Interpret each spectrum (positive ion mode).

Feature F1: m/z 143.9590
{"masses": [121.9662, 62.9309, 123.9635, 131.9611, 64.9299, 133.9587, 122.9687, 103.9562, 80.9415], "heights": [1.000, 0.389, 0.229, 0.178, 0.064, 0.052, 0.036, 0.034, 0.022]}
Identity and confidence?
Likely inorganic or metal-containing ion. Retention 728 s.

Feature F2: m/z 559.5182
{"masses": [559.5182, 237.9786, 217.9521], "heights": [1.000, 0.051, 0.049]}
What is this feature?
Likely inorganic or metal-containing ion. This scan alone may not settle the call. Retention 749 s.

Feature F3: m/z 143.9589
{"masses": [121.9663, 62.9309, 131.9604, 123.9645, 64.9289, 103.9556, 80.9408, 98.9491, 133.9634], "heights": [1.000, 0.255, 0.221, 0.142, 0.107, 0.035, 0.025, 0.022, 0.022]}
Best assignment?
Likely inorganic or metal-containing ion. Retention 752 s.

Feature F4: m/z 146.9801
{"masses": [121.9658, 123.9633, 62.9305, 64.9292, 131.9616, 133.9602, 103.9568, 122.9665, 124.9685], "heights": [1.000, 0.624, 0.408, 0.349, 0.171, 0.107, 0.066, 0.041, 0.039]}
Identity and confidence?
Likely inorganic or metal-containing ion. Retention 756 s.

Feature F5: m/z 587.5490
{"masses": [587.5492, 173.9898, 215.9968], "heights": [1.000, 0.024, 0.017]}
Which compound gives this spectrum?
Composition C36H72N2NaO2+; not identified further. This ion alone may not settle the call. Retention 780 s.

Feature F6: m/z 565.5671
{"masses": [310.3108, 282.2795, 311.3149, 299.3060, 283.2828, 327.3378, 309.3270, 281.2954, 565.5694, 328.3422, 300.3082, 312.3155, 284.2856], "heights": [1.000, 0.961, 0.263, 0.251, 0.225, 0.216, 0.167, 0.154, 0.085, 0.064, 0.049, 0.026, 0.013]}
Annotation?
[M+H]+ of C36H72N2O2; probably N-[2-(hexadecanoylamino)ethyl]octadecanamide, CCCCCCCCCCCCCCCCCC(=O)NCCNC(=O)CCCCCCCCCCCCCCC or a near isomer. Class: Fatty Acyls. Retention 785 s.
Chance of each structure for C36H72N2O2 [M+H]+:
N-[2-(hexadecanoylamino)ethyl]octadecanamide, CCCCCCCCCCCCCCCCCC(=O)NCCNC(=O)CCCCCCCCCCCCCCC, p=0.73
other, p=0.27
Peak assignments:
565.5694 C36H73N2O2+ (precursor)
327.3378 C20H43N2O+
310.3108 C20H40NO+
309.3270 C20H41N2+
299.3060 C18H39N2O+
282.2795 C18H36NO+
281.2954 C18H37N2+

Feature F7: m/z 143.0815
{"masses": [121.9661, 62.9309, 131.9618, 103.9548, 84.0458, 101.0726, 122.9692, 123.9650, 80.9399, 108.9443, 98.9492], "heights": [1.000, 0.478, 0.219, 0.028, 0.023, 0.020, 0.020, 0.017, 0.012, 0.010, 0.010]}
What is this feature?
Best ion formula, uncertain: C6H11N2O2+. Some main peaks are unassigned, so the spectrum may be mixed. Retention 787 s.

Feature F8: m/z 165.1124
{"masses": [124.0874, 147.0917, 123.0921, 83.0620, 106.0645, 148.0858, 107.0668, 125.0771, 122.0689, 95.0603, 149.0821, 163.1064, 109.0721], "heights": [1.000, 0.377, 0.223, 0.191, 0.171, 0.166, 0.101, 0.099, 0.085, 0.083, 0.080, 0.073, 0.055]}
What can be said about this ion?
Neutral losses: NH3 to 148.0858. Low-mass fragments fit 149.0821 C7H9N4+, 124.0874 C6H10N3+, 123.0921 C7H11N2+, 95.0603 C5H7N2+. Retention 787 s.

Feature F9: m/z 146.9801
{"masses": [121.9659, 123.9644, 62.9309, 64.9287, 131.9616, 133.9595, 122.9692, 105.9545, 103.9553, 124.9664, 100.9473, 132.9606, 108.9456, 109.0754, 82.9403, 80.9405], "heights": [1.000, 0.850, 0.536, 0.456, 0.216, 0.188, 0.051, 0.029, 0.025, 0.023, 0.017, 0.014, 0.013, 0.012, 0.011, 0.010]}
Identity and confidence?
Likely inorganic or metal-containing ion. Retention 788 s.

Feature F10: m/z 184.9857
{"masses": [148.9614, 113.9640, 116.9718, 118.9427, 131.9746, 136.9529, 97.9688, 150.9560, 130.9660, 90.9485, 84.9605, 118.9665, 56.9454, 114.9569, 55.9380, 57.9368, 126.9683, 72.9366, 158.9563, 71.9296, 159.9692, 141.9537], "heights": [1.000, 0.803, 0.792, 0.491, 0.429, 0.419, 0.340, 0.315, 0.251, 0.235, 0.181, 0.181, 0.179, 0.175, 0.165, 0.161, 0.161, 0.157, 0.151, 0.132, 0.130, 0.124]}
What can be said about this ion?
Likely inorganic or metal-containing ion. Retention 800 s.

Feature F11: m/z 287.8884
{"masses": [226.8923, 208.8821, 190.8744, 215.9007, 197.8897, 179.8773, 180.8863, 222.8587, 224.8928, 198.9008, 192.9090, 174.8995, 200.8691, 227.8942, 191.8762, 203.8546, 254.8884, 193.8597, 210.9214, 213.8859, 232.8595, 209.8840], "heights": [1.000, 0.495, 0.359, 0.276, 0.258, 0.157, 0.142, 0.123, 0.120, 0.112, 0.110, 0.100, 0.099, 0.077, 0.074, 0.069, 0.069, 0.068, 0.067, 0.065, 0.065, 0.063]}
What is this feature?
Likely inorganic or metal-containing ion. Retention 802 s.

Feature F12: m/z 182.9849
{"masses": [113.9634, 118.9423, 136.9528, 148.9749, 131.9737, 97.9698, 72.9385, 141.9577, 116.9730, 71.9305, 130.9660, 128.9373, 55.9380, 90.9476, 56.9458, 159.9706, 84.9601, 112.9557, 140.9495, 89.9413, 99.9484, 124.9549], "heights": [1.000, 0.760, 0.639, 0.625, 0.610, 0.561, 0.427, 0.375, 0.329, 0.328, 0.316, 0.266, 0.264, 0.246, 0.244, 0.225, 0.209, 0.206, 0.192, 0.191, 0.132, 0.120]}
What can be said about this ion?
Likely inorganic or metal-containing ion. Retention 802 s.

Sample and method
Sample origin: Camellia sinensis
Mass spectrometer: maXis
Brand: Higghing &
Material: brewed tea beverage
Method: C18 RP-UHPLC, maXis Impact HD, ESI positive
Extract: ethanol-water (9:1)
Time: 4 minutes brewing
Strain: Black tea
Dataset: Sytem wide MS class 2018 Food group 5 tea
Keywords: tea, food, GFOP
MassIVE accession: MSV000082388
